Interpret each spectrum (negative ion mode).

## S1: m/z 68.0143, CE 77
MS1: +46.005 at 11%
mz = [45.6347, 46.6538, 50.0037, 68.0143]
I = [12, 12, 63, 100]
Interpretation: Likely formula C3H3NO ([M-H]-, ion C3H2NO-). This scan alone may not settle the call. Estimated probability 0.86. It comes off at 3.7 min.
Fragment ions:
  m/z 50.0037 C3N- (loss of H2O)
  m/z 68.0143 precursor

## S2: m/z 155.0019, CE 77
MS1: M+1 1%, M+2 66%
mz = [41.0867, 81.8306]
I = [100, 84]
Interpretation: Tentative composition C3H7O5S-. This scan alone may not settle the call. Much of the strong signal is not assigned to this ion. It comes off at 3.7 min.

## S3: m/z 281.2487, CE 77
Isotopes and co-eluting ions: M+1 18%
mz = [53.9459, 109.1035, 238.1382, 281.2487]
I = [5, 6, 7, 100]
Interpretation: Composition C18H33O2-; not identified further. Possibly formed in the source. It comes off at 3.7 min.

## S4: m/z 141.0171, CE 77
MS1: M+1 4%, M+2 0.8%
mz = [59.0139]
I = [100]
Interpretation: Probably not a sample metabolite as such: salt cluster ion, C4H6O4Na-. This scan alone may not settle the call. Estimated probability 0.95. It comes off at 3.7 min.

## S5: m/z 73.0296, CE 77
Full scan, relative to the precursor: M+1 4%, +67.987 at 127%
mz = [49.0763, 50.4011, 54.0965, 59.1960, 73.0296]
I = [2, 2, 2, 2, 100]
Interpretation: Tentative composition C3H5O2-. This scan alone may not settle the call. It comes off at 3.7 min.

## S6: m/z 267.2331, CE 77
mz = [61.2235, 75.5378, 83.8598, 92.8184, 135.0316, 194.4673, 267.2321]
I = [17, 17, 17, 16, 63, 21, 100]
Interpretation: Composition C17H31O2-; not identified further. This scan alone may not settle the call. Much of the strong signal is not assigned to this ion. The spectrum may be mixed. It comes off at 3.7 min.

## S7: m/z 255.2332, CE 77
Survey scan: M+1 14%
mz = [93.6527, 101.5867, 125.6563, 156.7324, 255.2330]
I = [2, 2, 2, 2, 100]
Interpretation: Composition C16H31O2-; not identified further. This scan alone may not settle the call. It comes off at 3.7 min.

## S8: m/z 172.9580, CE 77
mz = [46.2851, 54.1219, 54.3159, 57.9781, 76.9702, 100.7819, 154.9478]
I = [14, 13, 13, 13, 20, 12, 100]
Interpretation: Composition C2H5O5S2-; not identified further. This scan alone may not settle the call. Estimated probability 0.91. The spectrum may be mixed. It comes off at 3.7 min.
Fragment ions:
  m/z 76.9702 CHO2S- (loss of CH4O3S)
  m/z 154.9478 C2H3O4S2- (loss of H2O)

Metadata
Species: Escherichia coli
Acquired on: Thermo Orbitrap Exploris 240
Preparation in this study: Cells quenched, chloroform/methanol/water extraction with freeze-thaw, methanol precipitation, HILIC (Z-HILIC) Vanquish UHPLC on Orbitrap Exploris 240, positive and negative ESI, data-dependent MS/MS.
Strain: clinical isolate
Time: 4 h
Dose: 4x MIC
Material: bacterial cell pellet
Data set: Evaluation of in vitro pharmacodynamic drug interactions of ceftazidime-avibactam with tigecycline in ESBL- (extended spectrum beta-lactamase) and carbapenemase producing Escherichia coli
